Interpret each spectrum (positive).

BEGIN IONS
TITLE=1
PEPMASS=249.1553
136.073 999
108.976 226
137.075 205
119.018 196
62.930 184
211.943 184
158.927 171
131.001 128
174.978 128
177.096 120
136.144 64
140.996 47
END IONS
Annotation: Ion formula probably C12H22N2NaO2+. A better scan would help confirm this. Much of the strong signal is not assigned to this ion. Elutes at 2.5 min.

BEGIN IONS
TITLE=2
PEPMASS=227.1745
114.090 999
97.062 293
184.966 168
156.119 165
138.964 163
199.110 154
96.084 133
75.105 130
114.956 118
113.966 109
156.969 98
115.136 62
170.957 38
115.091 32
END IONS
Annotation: Ion formula probably C12H23N2O2+. A better scan would help confirm this. Much of the strong signal is not assigned to this ion. Elutes at 2.6 min.

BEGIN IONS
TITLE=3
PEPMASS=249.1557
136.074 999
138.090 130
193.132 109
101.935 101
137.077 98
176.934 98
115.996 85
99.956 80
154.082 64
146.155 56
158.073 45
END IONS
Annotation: Ion formula probably C12H22N2NaO2+. Elutes at 2.6 min.
Annotated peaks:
- 154.082 C6H13NNaO2+ (C6H9N lost)
- 146.155 C8H20NO+

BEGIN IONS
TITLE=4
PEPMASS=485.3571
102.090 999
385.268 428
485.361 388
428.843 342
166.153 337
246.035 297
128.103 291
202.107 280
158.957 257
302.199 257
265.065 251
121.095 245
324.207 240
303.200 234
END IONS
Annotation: Ion formula probably C26H49N2O6+. A better scan would help confirm this. Elutes at 2.8 min.

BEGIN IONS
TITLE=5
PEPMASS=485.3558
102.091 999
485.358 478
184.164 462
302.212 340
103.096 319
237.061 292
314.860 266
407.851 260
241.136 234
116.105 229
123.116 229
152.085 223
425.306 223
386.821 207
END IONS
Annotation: Ion formula probably C26H49N2O6+. A better scan would help confirm this. Elutes at 2.9 min.

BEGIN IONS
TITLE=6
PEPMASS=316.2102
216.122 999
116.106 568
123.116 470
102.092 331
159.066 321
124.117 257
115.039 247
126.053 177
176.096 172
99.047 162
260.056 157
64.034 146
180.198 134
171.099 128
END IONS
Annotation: Ion formula probably C16H30NO5+. Elutes at 2.9 min.
Annotated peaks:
- 216.122 C10H18NO4+
- 171.099 C9H15O3+
- 159.066 C7H11O4+
- 126.053 C6H8NO2+
- 123.116 C9H15+
- 116.106 C6H14NO+
- 115.039 C5H7O3+
- 102.092 C5H12NO+
Possible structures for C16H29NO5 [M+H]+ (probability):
- 0.18 COC(=O)CCC(=O)OCCN1C(C)(C)CC(O)CC1(C)C
- 0.04 C=C(CC(=O)OC)OOCCN1C(C)(C)CC(O)CC1(C)C
- 0.04 COC(=O)CCC(=O)OCCN1C(C)(C)CCC(O)C1(C)C
- 0.74 something else

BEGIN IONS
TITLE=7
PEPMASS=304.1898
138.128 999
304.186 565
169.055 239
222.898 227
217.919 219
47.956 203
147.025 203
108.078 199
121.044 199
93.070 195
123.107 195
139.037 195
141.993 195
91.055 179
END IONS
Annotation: Ion formula probably C18H26NO3+. Much of the strong signal is not assigned to this ion. Elutes at 2.9 min.

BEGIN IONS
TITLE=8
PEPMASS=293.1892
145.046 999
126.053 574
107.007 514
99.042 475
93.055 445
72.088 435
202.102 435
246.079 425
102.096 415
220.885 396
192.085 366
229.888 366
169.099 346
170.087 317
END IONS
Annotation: Ion formula probably C16H25N2O3+. A better scan would help confirm this. Much of the strong signal is not assigned to this ion. Elutes at 2.9 min.

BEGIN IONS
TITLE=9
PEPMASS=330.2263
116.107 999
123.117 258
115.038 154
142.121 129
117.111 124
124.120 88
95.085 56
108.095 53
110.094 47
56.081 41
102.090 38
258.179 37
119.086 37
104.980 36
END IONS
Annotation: Likely formula C17H31NO5 ([M+H]+, ion C17H32NO5+). Elutes at 3.2 min.
Annotated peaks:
- 142.121 C8H16NO+
- 123.117 C9H15+
- 116.107 C6H14NO+
- 115.038 C5H7O3+
- 95.085 C7H11+

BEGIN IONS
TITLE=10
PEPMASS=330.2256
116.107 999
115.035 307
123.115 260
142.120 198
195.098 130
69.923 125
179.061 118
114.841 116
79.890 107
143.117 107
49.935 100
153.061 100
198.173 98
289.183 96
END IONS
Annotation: Ion formula C17H32NO5+; adduct and structure open. A better scan would help confirm this. Much of the strong signal is not assigned to this ion. Elutes at 3.2 min.

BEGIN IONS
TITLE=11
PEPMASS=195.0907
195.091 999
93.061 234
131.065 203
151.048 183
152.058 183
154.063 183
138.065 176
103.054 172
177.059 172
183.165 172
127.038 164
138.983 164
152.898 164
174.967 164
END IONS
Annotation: Ion formula probably C13H11N2+. A better scan would help confirm this. Much of the strong signal is not assigned to this ion. Elutes at 3.2 min.

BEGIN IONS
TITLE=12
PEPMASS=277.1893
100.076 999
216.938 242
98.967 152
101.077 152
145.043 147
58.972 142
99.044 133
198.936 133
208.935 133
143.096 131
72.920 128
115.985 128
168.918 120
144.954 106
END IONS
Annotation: Molindone, CCc1c(C)[nH]c2c1C(=O)C(CN1CCOCC1)CC2; C16H24N2O2, [M+H]+. No standard was run. Much of the strong signal is not assigned to this ion. Elutes at 3.3 min.

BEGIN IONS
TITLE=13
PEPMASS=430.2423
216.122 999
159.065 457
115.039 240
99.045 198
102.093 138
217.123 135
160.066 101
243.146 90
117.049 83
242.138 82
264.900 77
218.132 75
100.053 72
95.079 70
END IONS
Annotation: [M+H]+ of C21H35NO8, probably COC(=O)CCC(=O)OCCN1C(C)(C)CC(OC(=O)CCC(=O)OC)CC1(C)C. Elutes at 3.4 min.
Annotated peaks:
- 242.138 C12H20NO4+
- 216.122 C10H18NO4+
- 159.065 C7H11O4+
- 115.039 C5H7O3+
- 99.045 C5H7O2+
Possible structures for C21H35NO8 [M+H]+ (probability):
- 0.74 COC(=O)CCC(=O)OCCN1C(C)(C)CC(OC(=O)CCC(=O)OC)CC1(C)C
- 0.26 something else

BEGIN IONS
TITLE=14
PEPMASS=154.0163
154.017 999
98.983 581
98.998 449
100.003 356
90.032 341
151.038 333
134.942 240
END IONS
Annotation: Ion formula probably C6H5ClN3+. A better scan would help confirm this. Elutes at 3.7 min.

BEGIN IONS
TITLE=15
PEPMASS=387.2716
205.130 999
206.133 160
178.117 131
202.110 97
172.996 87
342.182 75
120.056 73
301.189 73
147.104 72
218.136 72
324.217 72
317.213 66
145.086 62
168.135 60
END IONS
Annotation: Ion formula C20H36N4NaO2+; adduct and structure open. A better scan would help confirm this. Elutes at 3.8 min.
Annotated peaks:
- 301.189 C16H26N2NaO2+ (C4H10N2 lost)
- 205.130 C10H18N2NaO+
- 168.135 C8H19NNaO+

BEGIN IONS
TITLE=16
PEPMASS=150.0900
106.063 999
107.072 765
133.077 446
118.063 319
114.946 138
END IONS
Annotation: Ion formula probably C9H12NO+. Elutes at 3.8 min.
Annotated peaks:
- 106.063 C7H8N+ (C2H4O lost)
Possible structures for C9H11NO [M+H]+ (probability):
- 0.28 N-(2,4-Dimethylphenyl)formamide, Cc1ccc(NC=O)c(C)c1
- 0.72 something else

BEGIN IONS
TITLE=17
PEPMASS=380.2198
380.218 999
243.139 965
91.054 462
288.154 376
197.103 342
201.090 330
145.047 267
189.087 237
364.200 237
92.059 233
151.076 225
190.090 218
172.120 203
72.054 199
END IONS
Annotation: [M+H]+ of C24H29NO3; best candidate, uncertain: donepezil, COc1cc2c(cc1OC)C(=O)C(CC1CCN(Cc3ccccc3)CC1)C2. Elutes at 3.8 min.

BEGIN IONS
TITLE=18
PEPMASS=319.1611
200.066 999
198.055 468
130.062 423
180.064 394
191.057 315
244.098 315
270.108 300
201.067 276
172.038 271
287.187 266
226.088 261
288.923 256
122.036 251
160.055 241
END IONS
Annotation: [M+H]+ of C15H21F3N2O2; best candidate, uncertain: Fluvoxamine, COCCCCC(=NOCCN)c1ccc(C(F)(F)F)cc1. Class: Benzene and substituted derivatives. Elutes at 3.9 min.
Annotated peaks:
- 270.108 C14H15F3NO+ (CH7NO lost)
- 200.066 C10H9F3N+
- 180.064 C7H9F3NO+
Possible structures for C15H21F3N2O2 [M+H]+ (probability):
- 0.61 Fluvoxamine, COCCCCC(=NOCCN)c1ccc(C(F)(F)F)cc1
- 0.39 something else

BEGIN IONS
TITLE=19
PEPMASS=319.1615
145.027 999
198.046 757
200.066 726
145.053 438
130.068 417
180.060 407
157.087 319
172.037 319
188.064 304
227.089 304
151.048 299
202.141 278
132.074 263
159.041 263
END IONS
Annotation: [M+H]+ of C15H21F3N2O2; best candidate, uncertain: Fluvoxamine, COCCCCC(=NOCCN)c1ccc(C(F)(F)F)cc1. Class: Benzene and substituted derivatives. Elutes at 3.9 min.
Annotated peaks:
- 227.089 C12H13F2O2+ (C3H9FN2 lost)
- 202.141 C11H18F2N+
- 200.066 C10H9F3N+
- 159.041 C8H6F3+
- 130.068 C6H9FNO+
Possible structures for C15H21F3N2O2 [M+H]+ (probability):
- 0.61 Fluvoxamine, COCCCCC(=NOCCN)c1ccc(C(F)(F)F)cc1
- 0.04 NCCON=C(CCCCCO)c1ccc(C(F)(F)F)cc1 (in silico)
- 0.35 something else

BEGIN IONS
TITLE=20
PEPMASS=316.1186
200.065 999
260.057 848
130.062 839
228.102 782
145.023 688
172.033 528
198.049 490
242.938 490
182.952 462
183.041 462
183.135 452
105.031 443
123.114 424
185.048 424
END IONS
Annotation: Ion formula probably C17H19ClN3O+. A better scan would help confirm this. Much of the strong signal is not assigned to this ion. Elutes at 3.9 min.

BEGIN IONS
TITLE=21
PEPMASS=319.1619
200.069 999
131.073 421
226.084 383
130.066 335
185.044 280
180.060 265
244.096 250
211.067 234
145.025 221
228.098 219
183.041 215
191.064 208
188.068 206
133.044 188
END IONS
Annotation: [M+H]+ of C15H21F3N2O2, probably Fluvoxamine, COCCCCC(=NOCCN)c1ccc(C(F)(F)F)cc1. Class: Benzene and substituted derivatives. Elutes at 4.0 min.
Annotated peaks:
- 244.096 C12H13F3NO+ (C3H9NO lost)
- 228.098 C12H13F3N+ (C3H9NO2 lost)
- 226.084 C12H11F3N+ (C3H11NO2 lost)
- 211.067 C7H10F3N2O2+
- 200.069 C10H9F3N+
- 191.064 C7H9F2N2O2+
- 188.068 C9H9F3N+
- 145.025 C7H4F3+
Possible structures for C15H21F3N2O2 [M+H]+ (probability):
- 0.78 Fluvoxamine, COCCCCC(=NOCCN)c1ccc(C(F)(F)F)cc1
- 0.22 something else

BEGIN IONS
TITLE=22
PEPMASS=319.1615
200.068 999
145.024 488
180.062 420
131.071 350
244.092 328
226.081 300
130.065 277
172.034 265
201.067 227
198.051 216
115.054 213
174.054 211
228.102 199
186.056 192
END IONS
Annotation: [M+H]+ of C15H21F3N2O2, probably Fluvoxamine, COCCCCC(=NOCCN)c1ccc(C(F)(F)F)cc1. Class: Benzene and substituted derivatives. Elutes at 4.1 min.
Annotated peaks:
- 244.092 C12H13F3NO+ (C3H9NO lost)
- 226.081 C12H11F3N+ (C3H11NO2 lost)
- 200.068 C10H9F3N+
- 180.062 C7H9F3NO+
- 145.024 C7H4F3+
Possible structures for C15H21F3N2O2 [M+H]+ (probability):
- 0.78 Fluvoxamine, COCCCCC(=NOCCN)c1ccc(C(F)(F)F)cc1
- 0.03 CNCCON=C(CCCCO)c1ccc(C(F)(F)F)cc1 (in silico)
- 0.19 something else

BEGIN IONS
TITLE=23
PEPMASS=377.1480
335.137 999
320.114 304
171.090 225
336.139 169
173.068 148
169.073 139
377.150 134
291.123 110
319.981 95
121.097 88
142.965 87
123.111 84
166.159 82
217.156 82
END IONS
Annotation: [M+H]+ of C22H20N2O4, probably CCc1cc2c(=O)c(-c3nc4ccccc4n3C)c(C)oc2cc1OC(C)=O. Elutes at 4.1 min.
Annotated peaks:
- 377.150 precursor
- 335.137 C20H19N2O3+ (C2H2O lost)
- 171.090 C11H11N2+
Possible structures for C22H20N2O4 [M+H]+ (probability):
- 0.83 CCc1cc2c(=O)c(-c3nc4ccccc4n3C)c(C)oc2cc1OC(C)=O
- 0.17 something else

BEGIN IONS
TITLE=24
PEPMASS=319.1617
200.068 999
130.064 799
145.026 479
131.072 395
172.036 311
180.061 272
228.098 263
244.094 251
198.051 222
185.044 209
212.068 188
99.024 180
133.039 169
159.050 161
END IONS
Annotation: [M+H]+ of C15H21F3N2O2, probably Fluvoxamine, COCCCCC(=NOCCN)c1ccc(C(F)(F)F)cc1. Class: Benzene and substituted derivatives. Elutes at 4.1 min.
Annotated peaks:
- 244.094 C12H13F3NO+ (C3H9NO lost)
- 228.098 C12H13F3N+ (C3H9NO2 lost)
- 200.068 C10H9F3N+
- 180.061 C7H9F3NO+
- 172.036 C8H5F3N+
Possible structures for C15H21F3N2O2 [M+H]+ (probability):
- 0.78 Fluvoxamine, COCCCCC(=NOCCN)c1ccc(C(F)(F)F)cc1
- 0.03 CNCCON=C(CCCCO)c1ccc(C(F)(F)F)cc1 (in silico)
- 0.19 something else

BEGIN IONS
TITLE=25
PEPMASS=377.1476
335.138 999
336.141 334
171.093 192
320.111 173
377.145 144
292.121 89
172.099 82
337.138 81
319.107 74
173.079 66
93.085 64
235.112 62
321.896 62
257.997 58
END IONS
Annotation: [M+H]+ of C22H20N2O4, probably CCc1cc2c(=O)c(-c3nc4ccccc4n3C)c(C)oc2cc1OC(C)=O. Elutes at 4.1 min.
Annotated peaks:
- 377.145 precursor
- 335.138 C20H19N2O3+ (C2H2O lost)
- 319.107 C19H15N2O3+ (C3H6O lost)
- 235.112 C17H15O+
- 173.079 C8H13O4+
Possible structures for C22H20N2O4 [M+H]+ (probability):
- 0.83 CCc1cc2c(=O)c(-c3nc4ccccc4n3C)c(C)oc2cc1OC(C)=O
- 0.17 something else

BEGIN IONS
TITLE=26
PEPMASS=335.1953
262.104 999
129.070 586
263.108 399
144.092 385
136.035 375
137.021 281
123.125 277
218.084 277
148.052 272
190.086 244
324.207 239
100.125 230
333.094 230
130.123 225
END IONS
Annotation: [M+H]+ of C18H26N2O4, probably Nitrocaramiphen, CCN(CC)CCOC(=O)C1(c2ccc([N+](=O)[O-])cc2)CCCC1. Elutes at 4.1 min.
Annotated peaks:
- 262.104 C14H16NO4+ (C4H11N lost)
- 190.086 C11H12NO2+
- 137.021 C7H5O3+
- 130.123 C7H16NO+
- 129.070 C10H9+
Possible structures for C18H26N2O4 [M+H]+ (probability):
- 0.83 Nitrocaramiphen, CCN(CC)CCOC(=O)C1(c2ccc([N+](=O)[O-])cc2)CCCC1
- 0.17 something else

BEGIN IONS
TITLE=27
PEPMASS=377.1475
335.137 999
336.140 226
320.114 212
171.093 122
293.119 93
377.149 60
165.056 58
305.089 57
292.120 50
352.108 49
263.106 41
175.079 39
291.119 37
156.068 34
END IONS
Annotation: [M+H]+ of C22H20N2O4, probably CCc1cc2c(=O)c(-c3nc4ccccc4n3C)c(C)oc2cc1OC(C)=O. Class: Benzopyrans. Elutes at 4.1 min.
Annotated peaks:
- 377.149 precursor
- 335.137 C20H19N2O3+ (C2H2O lost)
- 305.089 C18H13N2O3+ (C4H8O lost)
- 263.106 C18H15O2+
- 171.093 C11H11N2+
Possible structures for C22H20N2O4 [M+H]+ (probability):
- 0.83 CCc1cc2c(=O)c(-c3nc4ccccc4n3C)c(C)oc2cc1OC(C)=O
- 0.17 something else

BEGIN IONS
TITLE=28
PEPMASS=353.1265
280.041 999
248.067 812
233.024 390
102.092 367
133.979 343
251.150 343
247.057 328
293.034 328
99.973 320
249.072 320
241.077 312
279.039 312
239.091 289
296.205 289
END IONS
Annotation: [M+H]+ of C18H19F3N2S; best candidate, uncertain: triflupromazine, CN(C)CCCN1c2ccccc2Sc2ccc(C(F)(F)F)cc21. A better scan would help confirm this. Elutes at 4.5 min.
Annotated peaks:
- 280.041 C14H9F3NS+ (C4H11N lost)
- 248.067 C14H9F3N+
- 241.077 C14H13N2S+
- 233.024 C13H7F2S+
Possible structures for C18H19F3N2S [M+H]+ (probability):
- 0.54 triflupromazine, CN(C)CCCN1c2ccccc2Sc2ccc(C(F)(F)F)cc21
- 0.46 something else

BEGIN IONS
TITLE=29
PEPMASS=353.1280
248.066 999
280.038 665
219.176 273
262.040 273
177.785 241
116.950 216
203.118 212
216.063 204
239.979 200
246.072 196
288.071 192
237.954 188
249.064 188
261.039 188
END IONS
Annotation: [M+H]+ of C18H19F3N2S; best candidate, uncertain: triflupromazine, CN(C)CCCN1c2ccccc2Sc2ccc(C(F)(F)F)cc21. Class: Benzothiazines. Elutes at 4.6 min.
Annotated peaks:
- 280.038 C14H9F3NS+ (C4H11N lost)
- 248.066 C14H9F3N+
- 246.072 C14H13FNS+
Possible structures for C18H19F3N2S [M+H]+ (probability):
- 0.61 triflupromazine, CN(C)CCCN1c2ccccc2Sc2ccc(C(F)(F)F)cc21
- 0.39 something else

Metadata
MS platform: maXis
Run details: extract: methanol; dose: 10 µM; run type: standard
Dataset: NIH Pharmacologically Active Library
